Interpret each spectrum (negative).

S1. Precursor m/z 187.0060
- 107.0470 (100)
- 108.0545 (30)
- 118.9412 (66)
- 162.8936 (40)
Ion formula C7H7O4S-; adduct and structure open. A better scan would help confirm this. Some main peaks are unassigned, so the spectrum may be mixed. Eluted at 32 s. Collision energy 15.

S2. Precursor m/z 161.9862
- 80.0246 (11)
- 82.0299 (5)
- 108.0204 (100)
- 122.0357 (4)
Tentative composition C4H4NO4S-. A better scan would help confirm this. Some main peaks are unassigned, so the spectrum may be mixed. Eluted at 108 s. Collision energy 15.

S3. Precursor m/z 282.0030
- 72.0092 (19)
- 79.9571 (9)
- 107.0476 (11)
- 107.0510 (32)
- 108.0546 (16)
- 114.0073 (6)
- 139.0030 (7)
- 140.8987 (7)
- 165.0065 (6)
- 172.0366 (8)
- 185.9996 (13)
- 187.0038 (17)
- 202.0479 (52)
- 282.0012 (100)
Neutral losses: SO3 to 202.0479. Eluted at 76 s. Collision energy 15.

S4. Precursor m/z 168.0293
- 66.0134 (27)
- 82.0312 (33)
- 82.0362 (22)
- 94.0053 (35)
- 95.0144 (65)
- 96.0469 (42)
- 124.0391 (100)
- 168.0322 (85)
Tentatively N-(2-furoyl)glycine, O=C(O)CNC(=O)c1ccco1 (C7H7NO4, [M-H]-). Confidence 0.52. Eluted at 117 s. Collision energy 15.
Candidates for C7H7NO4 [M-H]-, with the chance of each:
- N-(2-furoyl)glycine, O=C(O)CNC(=O)c1ccco1, p=0.52
- not listed, p=0.48
Assigned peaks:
- 82.0312: C4H4NO- (loss of C3H2O3)
- 95.0144: C5H3O2- (loss of C2H3NO2)
- 96.0469: C5H6NO- (loss of C2O3)
- 124.0391: C6H6NO2- (loss of CO2)
- 168.0322: C7H6NO4- precursor

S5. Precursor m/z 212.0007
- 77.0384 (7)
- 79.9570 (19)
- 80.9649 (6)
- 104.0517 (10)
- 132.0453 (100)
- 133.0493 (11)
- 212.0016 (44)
Tentatively Indoxyl sulfate, O=S(=O)(O)Oc1c[nH]c2ccccc12 (C8H7NO4S, [M-H]-). Confidence 0.55. Eluted at 145 s. Collision energy 15.
Candidates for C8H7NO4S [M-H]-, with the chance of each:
- Indoxyl sulfate, O=S(=O)(O)Oc1c[nH]c2ccccc12, p=0.55
- not listed, p=0.45
Assigned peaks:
- 77.0384: C6H5- (loss of C2HNO4S)
- 80.9649: HO3S- (loss of C8H5NO)
- 104.0517: C7H6N- (loss of CO4S)
- 132.0453: C8H6NO- (loss of SO3)
- 212.0016: C8H6NO4S- precursor

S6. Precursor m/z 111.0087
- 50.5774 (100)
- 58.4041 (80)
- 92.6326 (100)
Tentative composition C5H3O3-. Possibly formed in the source. Some main peaks are unassigned, so the spectrum may be mixed. Eluted at 52 s. Collision energy 15.

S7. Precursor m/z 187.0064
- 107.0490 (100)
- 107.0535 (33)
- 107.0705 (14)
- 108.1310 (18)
Tentative composition C7H7O4S-. Confidence 0.54. Eluted at 7 s. Collision energy 15.
Candidates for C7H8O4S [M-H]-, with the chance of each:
- p-Cresol sulfate, Cc1ccc(OS(=O)(=O)O)cc1, p=0.36
- not listed, p=0.64
Assigned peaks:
- 107.0490: C7H7O- (loss of SO3)

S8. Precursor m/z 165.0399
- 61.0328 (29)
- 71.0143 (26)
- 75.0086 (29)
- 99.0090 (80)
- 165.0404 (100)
C5H9O6-; most likely C5H10O6 as [M-H]-. No structure assigned. Confidence 0.84. Eluted at 44 s. Collision energy 15.
Candidates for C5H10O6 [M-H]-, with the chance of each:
- Xylonic acid, O=C(O)C(O)C(O)C(O)CO, p=0.37
- Apionic acid, O=C(O)C(O)C(O)(CO)CO, p=0.08
- 5-(hydroxymethyl)oxolane-2,3,3,4-tetrol, OCC1OC(O)C(O)(O)C1O, p=0.08
- not listed, p=0.47
Assigned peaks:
- 71.0143: C3H3O2- (loss of C2H6O4)
- 75.0086: C2H3O3- (loss of C3H6O3)
- 99.0090: C4H3O3- (loss of CH6O3)
- 165.0404: C5H9O6- precursor

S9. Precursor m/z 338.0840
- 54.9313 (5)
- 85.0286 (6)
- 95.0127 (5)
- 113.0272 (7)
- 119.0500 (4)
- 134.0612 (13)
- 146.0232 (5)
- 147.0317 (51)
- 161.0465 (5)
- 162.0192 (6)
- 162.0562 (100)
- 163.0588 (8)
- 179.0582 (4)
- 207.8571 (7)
C15H16NO8-; most likely C15H17NO8 as [M-H]-. No structure assigned. Confidence 0.75. Eluted at 111 s. Collision energy 15.
Candidates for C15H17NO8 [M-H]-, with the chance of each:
- CC1C(=O)Nc2ccc(OC3OC(C(=O)O)C(O)C(O)C3O)cc21 (in silico), p=0.14
- not listed, p=0.86
Assigned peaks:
- 85.0286: C4H5O2-
- 95.0127: C5H3O2-
- 119.0500: C8H7O-
- 134.0612: C8H8NO-
- 161.0465: C6H9O5- (loss of C9H7NO3)
- 162.0562: C9H8NO2- (loss of C6H8O6)

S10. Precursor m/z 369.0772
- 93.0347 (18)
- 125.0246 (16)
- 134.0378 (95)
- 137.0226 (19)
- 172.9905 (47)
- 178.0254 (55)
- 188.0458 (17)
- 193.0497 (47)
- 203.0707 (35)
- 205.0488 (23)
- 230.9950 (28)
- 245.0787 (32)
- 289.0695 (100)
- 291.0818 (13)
No annotation. Eluted at 137 s. Collision energy 15.

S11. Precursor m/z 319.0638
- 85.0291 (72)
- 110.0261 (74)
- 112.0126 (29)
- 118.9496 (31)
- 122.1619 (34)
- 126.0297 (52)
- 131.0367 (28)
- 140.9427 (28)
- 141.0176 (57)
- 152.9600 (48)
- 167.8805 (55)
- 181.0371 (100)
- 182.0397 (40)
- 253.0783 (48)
Tentative composition C12H15O10-. A better scan would help confirm this. Some main peaks are unassigned, so the spectrum may be mixed. Eluted at 97 s. Collision energy 15.

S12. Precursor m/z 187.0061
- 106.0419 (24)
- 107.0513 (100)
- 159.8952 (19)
C7H7O4S-; most likely C7H8O4S as [M-H]-. No structure assigned. Confidence 0.76. Eluted at 24 s. Collision energy 15.
Candidates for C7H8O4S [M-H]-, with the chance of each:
- p-Cresol sulfate, Cc1ccc(OS(=O)(=O)O)cc1, p=0.36
- o-cresol sulfate, Cc1ccccc1OS(=O)(=O)O, p=0.04
- not listed, p=0.60
Assigned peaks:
- 107.0513: C7H7O- (loss of SO3)

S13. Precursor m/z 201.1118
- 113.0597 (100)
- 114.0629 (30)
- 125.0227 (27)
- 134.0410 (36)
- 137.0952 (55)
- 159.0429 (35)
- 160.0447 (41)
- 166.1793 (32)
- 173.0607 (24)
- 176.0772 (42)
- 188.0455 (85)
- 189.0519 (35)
Ion formula C10H17O4-; adduct and structure open. A better scan would help confirm this. Some main peaks are unassigned, so the spectrum may be mixed. Eluted at 161 s. Collision energy 15.

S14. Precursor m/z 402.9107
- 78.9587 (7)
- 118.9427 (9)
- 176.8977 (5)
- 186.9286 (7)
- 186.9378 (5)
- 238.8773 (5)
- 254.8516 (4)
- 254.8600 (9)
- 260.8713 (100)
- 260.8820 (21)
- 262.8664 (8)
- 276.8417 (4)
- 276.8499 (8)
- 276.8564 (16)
Reads as inorganic or metal-containing ion. Confidence 0.80. Eluted at 40 s. Collision energy 15.

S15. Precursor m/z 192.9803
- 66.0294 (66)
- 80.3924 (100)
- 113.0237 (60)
Ion formula C5H5O6S-; adduct and structure open. A better scan would help confirm this. Some main peaks are unassigned, so the spectrum may be mixed. Eluted at 80 s. Collision energy 15.

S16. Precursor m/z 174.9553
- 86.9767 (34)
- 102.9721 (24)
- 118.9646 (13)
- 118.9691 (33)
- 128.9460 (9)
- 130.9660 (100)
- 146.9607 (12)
Reads as inorganic or metal-containing ion. Confidence 0.80. Eluted at 35 s. Collision energy 15.

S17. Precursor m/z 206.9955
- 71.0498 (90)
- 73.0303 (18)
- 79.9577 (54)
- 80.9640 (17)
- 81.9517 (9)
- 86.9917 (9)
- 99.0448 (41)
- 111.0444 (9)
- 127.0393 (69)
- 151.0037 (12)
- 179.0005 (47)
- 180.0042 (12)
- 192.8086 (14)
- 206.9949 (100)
Neutral losses: CO to 179.0005, SO3 to 127.0393. Candidate ion formulas, none certain: C6H7O6S- (60% of fragment height). If right, neutral C6H8O6S, [M-H]-. Under C6H7O6S-: fragments: 127.0393 C6H7O3-, 111.0444 C6H7O2-, 99.0448 C5H7O2-, 86.9917 C3H3OS-, 73.0303 C3H5O2-, 71.0498 C4H7O-. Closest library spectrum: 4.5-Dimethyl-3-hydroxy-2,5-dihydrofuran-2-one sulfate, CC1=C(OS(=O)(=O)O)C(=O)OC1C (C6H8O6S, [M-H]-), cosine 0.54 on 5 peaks; too weak to name it. Eluted at 116 s. Collision energy 15.

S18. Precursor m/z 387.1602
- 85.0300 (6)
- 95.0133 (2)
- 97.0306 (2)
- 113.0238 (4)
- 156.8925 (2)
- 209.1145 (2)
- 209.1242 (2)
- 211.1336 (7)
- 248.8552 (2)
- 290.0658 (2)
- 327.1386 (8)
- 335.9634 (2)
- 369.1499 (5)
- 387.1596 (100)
Neutral losses: H2O to 369.1499, C2H4O2 to 327.1386. Candidate ion formulas, none certain: C13H27N2O11- (64% of fragment height); C17H27N2O6S- (75% of fragment height). Eluted at 160 s. Collision energy 15.

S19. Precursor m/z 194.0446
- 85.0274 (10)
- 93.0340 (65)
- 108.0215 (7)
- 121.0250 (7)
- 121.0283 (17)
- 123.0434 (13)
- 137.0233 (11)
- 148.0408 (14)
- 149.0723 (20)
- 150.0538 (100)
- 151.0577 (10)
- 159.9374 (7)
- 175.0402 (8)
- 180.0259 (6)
Ion formula C9H8NO4-; adduct and structure open. A better scan would help confirm this. Eluted at 125 s. Collision energy 15.

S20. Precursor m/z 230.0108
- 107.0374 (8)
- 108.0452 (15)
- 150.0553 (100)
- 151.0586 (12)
C8H8NO5S-; most likely C8H9NO5S as [M-H]-. No structure assigned. A better scan would help confirm this. Confidence 0.92. Eluted at 152 s. Collision energy 15.
Candidates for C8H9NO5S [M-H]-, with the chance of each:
- Paracetamol sulfate, CC(=O)Nc1ccc(OS(=O)(=O)O)cc1, p=0.29
- 2-Hydroxyacetanilide sulfate, CC(=O)Nc1ccccc1OS(=O)(=O)O, p=0.03
- not listed, p=0.68
Assigned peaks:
- 108.0452: C6H6NO- (loss of C2H2O4S)
- 150.0553: C8H8NO2- (loss of SO3)

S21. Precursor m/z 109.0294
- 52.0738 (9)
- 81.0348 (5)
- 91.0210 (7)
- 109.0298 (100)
Ion formula C6H5O2-; adduct and structure open. Possibly formed in the source. Eluted at 129 s. Collision energy 15.

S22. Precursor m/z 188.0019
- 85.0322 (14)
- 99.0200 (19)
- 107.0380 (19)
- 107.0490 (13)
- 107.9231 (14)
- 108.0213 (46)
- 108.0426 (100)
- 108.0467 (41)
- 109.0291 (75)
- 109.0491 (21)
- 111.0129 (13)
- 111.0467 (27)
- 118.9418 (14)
Ion formula C6H6NO4S-; adduct and structure open. A better scan would help confirm this. Some main peaks are unassigned, so the spectrum may be mixed. Eluted at 84 s. Collision energy 15.

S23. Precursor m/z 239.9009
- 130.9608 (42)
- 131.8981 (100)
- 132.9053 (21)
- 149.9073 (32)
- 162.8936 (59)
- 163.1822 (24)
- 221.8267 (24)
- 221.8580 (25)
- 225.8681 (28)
Reads as inorganic or metal-containing ion. A better scan would help confirm this. Confidence 0.78. Eluted at 12 s. Collision energy 15.

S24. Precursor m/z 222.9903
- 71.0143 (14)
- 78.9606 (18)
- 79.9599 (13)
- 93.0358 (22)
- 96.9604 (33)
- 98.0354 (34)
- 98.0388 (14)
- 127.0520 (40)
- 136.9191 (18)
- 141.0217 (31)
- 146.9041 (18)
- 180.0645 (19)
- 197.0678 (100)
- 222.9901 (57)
Tentative composition C6H7O7S-. A better scan would help confirm this. Some main peaks are unassigned, so the spectrum may be mixed. Eluted at 72 s. Collision energy 15.

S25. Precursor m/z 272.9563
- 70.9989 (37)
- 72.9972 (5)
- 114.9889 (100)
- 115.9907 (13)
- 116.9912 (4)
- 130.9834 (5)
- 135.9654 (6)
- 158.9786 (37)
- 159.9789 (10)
Reads as inorganic or metal-containing ion. A better scan would help confirm this. Confidence 0.78. Eluted at 38 s. Collision energy 15.

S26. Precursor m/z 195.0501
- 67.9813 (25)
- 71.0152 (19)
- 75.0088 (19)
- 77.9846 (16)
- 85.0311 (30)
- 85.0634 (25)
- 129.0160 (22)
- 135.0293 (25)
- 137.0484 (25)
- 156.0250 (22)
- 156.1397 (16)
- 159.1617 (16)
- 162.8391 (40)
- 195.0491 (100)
Neutral losses: C2H4O2 to 135.0293. Eluted at 43 s. Collision energy 15.

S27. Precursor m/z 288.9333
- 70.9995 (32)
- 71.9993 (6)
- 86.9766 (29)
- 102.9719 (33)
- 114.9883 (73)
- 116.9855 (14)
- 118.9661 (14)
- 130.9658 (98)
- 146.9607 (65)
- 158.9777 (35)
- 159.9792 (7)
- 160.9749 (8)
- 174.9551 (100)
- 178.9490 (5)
Reads as inorganic or metal-containing ion. Confidence 0.80. Eluted at 35 s. Collision energy 15.

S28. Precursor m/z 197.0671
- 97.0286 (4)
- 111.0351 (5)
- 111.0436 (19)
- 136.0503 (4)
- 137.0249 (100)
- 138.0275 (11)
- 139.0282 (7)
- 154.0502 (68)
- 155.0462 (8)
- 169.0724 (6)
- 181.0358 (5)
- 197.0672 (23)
C7H9N4O3-; most likely C7H10N4O3 as [M-H]-. No structure assigned. Eluted at 108 s. Collision energy 15.

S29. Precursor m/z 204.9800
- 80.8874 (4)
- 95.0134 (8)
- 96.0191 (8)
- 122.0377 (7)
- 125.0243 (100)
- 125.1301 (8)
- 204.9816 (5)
[M-H]- of C6H6O6S; a weak lead is 3-Hydroxy-2-methyl-4-pyrone sulfate, Cc1occc(=O)c1OS(=O)(=O)O or something close to it. Confidence 0.57. Eluted at 100 s. Collision energy 15.
Candidates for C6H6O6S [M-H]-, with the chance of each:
- 3-Hydroxy-2-methyl-4-pyrone sulfate, Cc1occc(=O)c1OS(=O)(=O)O, p=0.21
- not listed, p=0.79
Assigned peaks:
- 95.0134: C5H3O2- (loss of CH2O4S)
- 125.0243: C6H5O3- (loss of SO3)
- 204.9816: C6H5O6S- precursor

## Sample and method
Acquired on: Waters SYNAPT G2-S
